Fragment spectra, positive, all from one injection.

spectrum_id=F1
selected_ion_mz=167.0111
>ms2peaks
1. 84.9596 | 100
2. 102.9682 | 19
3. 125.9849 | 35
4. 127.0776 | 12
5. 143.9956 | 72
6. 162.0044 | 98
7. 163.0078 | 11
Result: Likely inorganic or metal-containing ion. Estimated probability 0.80. It comes off at 8.9 min.

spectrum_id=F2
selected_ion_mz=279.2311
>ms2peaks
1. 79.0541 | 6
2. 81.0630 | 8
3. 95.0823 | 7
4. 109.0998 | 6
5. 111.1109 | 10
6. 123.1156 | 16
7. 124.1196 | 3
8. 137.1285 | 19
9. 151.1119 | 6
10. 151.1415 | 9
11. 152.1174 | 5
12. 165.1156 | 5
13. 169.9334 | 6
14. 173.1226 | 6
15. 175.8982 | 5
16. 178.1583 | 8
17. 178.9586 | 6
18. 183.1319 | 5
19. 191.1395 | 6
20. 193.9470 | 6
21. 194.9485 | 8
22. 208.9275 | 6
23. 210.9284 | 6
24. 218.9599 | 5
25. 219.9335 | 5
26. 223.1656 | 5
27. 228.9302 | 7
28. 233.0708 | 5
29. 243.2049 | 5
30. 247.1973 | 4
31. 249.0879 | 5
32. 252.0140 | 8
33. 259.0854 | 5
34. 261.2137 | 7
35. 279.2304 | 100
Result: Tentative composition C18H31O2+. It comes off at 9.0 min.

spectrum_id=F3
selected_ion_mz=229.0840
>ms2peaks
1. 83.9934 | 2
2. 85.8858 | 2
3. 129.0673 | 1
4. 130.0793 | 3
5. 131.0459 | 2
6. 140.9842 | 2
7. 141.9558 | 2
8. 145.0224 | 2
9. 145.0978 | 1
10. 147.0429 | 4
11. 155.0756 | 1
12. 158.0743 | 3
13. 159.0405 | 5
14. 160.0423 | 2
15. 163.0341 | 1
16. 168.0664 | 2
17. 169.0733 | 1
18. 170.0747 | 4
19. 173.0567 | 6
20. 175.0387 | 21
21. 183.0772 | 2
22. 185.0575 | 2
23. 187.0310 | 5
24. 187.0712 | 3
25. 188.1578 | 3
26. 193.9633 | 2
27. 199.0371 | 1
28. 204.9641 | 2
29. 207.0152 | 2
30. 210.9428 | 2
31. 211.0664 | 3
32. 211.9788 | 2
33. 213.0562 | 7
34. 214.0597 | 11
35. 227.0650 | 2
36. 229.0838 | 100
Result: The ion is C14H13O3+. It comes off at 9.0 min.

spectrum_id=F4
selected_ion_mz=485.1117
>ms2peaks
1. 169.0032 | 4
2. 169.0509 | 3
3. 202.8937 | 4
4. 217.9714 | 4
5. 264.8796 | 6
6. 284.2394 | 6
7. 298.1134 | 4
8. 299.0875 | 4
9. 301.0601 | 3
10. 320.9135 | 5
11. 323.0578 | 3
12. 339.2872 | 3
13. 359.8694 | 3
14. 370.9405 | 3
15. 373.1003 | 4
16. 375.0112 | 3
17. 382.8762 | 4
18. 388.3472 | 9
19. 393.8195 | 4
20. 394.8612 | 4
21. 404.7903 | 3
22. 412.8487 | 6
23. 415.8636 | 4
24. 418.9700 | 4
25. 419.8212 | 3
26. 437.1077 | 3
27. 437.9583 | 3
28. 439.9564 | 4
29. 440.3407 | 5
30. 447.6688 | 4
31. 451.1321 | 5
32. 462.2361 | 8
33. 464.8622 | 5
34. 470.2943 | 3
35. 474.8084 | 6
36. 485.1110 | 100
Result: Tentative composition C23H21F3N2NaO3S+. This ion alone may not settle the call. It comes off at 9.1 min.

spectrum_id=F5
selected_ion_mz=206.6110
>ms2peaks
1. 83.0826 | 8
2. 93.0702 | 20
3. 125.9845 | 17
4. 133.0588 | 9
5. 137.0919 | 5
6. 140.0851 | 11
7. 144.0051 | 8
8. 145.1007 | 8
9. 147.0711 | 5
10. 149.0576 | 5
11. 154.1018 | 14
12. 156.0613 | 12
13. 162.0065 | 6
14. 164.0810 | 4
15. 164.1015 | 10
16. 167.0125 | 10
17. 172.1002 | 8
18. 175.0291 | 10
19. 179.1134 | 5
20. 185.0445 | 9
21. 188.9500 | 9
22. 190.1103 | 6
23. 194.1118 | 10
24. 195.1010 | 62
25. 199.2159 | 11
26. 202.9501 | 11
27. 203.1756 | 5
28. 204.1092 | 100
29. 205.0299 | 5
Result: Unassigned. It comes off at 9.1 min.

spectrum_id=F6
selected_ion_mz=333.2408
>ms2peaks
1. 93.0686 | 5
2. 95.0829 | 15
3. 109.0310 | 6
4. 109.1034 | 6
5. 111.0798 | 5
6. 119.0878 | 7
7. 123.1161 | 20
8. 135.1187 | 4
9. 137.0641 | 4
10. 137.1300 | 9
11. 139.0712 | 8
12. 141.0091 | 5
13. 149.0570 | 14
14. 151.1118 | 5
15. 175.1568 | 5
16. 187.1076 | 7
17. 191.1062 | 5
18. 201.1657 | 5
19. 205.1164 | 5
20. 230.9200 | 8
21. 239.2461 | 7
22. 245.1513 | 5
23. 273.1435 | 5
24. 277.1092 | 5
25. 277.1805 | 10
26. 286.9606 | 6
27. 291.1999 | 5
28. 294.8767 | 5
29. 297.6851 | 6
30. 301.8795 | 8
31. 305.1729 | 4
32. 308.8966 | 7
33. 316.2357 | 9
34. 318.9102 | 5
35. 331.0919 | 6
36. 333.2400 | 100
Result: The ion is C21H33O3+. It comes off at 9.1 min.

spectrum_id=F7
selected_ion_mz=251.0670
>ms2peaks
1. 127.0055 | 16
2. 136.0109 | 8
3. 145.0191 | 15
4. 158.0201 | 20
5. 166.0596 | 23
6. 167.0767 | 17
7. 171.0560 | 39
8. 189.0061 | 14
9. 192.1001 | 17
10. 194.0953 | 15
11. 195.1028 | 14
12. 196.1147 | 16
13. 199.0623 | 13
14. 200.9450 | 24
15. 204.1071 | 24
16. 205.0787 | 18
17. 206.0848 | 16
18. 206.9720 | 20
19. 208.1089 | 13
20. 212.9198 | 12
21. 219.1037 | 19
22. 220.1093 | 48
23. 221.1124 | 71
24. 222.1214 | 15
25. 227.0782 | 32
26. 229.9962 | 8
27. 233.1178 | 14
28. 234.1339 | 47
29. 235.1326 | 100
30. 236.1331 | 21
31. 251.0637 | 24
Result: The ion is C14H12NaO3+. This ion alone may not settle the call. Some main peaks are unassigned, so the spectrum may be mixed. It comes off at 9.1 min.

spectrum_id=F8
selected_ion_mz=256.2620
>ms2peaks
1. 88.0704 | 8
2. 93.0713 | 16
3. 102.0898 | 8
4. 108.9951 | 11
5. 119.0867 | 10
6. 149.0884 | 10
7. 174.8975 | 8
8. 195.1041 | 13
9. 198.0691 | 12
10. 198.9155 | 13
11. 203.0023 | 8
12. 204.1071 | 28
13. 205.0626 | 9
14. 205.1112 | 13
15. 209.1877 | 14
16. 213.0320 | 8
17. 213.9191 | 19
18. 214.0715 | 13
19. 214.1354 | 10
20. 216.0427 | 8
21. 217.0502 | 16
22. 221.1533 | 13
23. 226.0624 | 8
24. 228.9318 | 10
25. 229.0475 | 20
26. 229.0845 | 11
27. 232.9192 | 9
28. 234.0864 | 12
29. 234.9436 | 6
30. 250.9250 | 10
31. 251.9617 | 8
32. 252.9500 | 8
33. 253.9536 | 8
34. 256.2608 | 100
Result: Tentative composition C16H34NO+. Some main peaks are unassigned, so the spectrum may be mixed. It comes off at 9.1 min.

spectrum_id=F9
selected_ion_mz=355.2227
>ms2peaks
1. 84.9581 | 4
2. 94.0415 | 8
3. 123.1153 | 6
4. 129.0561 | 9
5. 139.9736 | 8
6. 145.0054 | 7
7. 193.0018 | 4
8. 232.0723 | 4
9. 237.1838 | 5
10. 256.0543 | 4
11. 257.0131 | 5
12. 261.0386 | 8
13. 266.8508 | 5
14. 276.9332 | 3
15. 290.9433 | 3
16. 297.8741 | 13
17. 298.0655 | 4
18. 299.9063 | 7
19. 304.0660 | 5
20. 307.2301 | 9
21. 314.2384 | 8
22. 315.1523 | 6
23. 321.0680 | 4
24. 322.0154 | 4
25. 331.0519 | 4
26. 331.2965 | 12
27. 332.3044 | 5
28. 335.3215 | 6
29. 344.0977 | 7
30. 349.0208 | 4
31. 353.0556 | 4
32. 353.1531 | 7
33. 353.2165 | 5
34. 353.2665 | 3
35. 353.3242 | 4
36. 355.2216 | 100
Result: Tentative composition C21H32NaO3+. This ion alone may not settle the call. It comes off at 9.2 min.

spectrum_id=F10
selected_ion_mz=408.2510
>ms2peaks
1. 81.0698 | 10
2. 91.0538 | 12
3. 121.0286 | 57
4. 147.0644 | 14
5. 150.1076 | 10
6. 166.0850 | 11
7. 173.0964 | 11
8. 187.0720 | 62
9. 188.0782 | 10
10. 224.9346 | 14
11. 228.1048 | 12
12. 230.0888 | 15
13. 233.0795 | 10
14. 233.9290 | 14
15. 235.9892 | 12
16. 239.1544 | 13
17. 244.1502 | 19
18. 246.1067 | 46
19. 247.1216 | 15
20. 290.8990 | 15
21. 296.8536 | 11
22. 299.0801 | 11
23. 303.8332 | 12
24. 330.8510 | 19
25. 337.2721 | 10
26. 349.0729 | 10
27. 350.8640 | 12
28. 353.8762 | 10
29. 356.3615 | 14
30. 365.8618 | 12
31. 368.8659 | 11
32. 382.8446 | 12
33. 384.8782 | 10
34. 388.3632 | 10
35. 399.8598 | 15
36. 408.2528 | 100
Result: Tentative composition C26H34NO3+. This scan alone may not settle the call. Some main peaks are unassigned, so the spectrum may be mixed. It comes off at 9.2 min.

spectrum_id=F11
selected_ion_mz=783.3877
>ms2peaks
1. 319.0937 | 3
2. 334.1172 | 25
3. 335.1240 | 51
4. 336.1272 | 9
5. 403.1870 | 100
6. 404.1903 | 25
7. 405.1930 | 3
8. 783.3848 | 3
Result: Tentative composition C48H56NaO8+. Class: Coumarins and derivatives. Estimated probability 0.86. It comes off at 9.3 min.

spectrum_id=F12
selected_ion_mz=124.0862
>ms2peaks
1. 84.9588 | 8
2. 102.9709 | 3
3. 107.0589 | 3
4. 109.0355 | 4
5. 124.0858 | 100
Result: Likely formula C6H9N3 ([M+H]+, ion C6H10N3+). It comes off at 9.4 min.

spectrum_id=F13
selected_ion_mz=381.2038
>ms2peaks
1. 125.0059 | 6
2. 145.0634 | 3
3. 187.0371 | 6 C11H7O3+
4. 203.0329 | 7 C11H7O4+
5. 215.0338 | 10 C12H7O4+
6. 215.1090 | 6
7. 228.0441 | 6
8. 239.0687 | 5 C15H11O3+
9. 243.0548 | 5
10. 257.0795 | 46 C15H13O4+
11. 258.0938 | 6
12. 271.0962 | 14 C16H15O4+
13. 310.8708 | 3
14. 313.1420 | 100 C19H21O4+
15. 314.1448 | 17
16. 327.8824 | 4
17. 329.9141 | 3
18. 338.8746 | 4
19. 379.1798 | 5
20. 379.2835 | 7
21. 381.2032 | 11 C24H29O4+ precursor
Result: Likely formula C24H28O4 ([M+H]+, ion C24H29O4+). Estimated probability 0.82. It comes off at 9.4 min.
Candidates for C24H28O4 [M+H]+, with the chance of each: Ponfolin, C=CC(C)(C)Oc1c2c(c(C(C)(C)C=C)c3oc(=O)ccc13)OC(C)(C)C=C2, p=0.48; Clausarin, C=CC(C)(C)c1cc2c(O)c3c(c(C(C)(C)C=C)c2oc1=O)OC(C)(C)C=C3, p=0.06; other, p=0.46

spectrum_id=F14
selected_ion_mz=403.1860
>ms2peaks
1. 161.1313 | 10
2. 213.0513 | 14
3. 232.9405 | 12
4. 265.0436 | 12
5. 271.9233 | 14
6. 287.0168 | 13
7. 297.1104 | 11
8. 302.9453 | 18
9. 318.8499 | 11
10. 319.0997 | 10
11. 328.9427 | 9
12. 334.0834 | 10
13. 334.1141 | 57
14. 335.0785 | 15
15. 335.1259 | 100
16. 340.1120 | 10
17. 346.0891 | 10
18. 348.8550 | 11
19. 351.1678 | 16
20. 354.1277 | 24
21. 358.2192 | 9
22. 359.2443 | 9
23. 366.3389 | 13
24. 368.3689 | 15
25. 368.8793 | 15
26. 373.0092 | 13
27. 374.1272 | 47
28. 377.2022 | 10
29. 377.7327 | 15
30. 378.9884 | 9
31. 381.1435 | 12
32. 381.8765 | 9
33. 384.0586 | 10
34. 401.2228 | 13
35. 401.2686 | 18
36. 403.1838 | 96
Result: Tentative composition C24H28NaO4+. This scan alone may not settle the call. Some main peaks are unassigned, so the spectrum may be mixed. It comes off at 9.4 min.

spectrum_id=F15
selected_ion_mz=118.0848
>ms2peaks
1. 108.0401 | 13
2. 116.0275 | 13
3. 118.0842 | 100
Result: Tentative composition C5H12NO2+. This scan alone may not settle the call. It comes off at 9.4 min.

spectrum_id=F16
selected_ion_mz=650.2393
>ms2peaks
1. 201.0556 | 2
2. 210.7802 | 1
3. 245.0795 | 1 C14H13O4+
4. 254.0436 | 1 C14H8NO4+
5. 255.0581 | 3
6. 257.0802 | 2 C15H13O4+
7. 258.0799 | 3 C7H16NO9+
8. 266.0786 | 1
9. 267.0548 | 1
10. 269.0710 | 2
11. 272.0549 | 3 C14H10NO5+
12. 280.0606 | 1
13. 282.1166 | 2 C10H20NO8+
14. 284.0511 | 3
15. 310.0669 | 2
16. 310.1060 | 19 C18H16NO4+
17. 311.1092 | 4
18. 313.1508 | 1
19. 324.0838 | 3 C18H14NO5+
20. 325.1021 | 3
21. 338.1010 | 35 C19H16NO5+
22. 339.0647 | 1
23. 339.1103 | 6 C19H17NO5+•
24. 340.0589 | 2
25. 340.1121 | 16
26. 341.1233 | 5
27. 376.3553 | 1
28. 451.3106 | 1
29. 460.4201 | 1
30. 480.2589 | 1
31. 506.7390 | 1
32. 516.8489 | 1
33. 546.8008 | 1
34. 602.3928 | 2
35. 620.2144 | 1
36. 650.2380 | 100 C38H36NO9+ precursor
Result: Likely formula C38H35NO9 ([M+H]+, ion C38H36NO9+). Estimated probability 0.73. It comes off at 9.5 min.

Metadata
Sample origin: Citrus sinensis
Mass spectrometer: maXis 4G
Preparation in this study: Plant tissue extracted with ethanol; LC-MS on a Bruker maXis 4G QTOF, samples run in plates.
Study design: Citrus trees in groves affected by huanglongbing (HLB, citrus greening) were sampled for leaves, roots and budwood, and extracted with ethanol for untargeted metabolomics. The design compares tissues and disease ratings across rootstocks, scions and groves.
Run details: genotype: rootstock: Sour Orange; material: Roots; strain: Parson Brown; hlb disease rating: 3; health: Sick
Data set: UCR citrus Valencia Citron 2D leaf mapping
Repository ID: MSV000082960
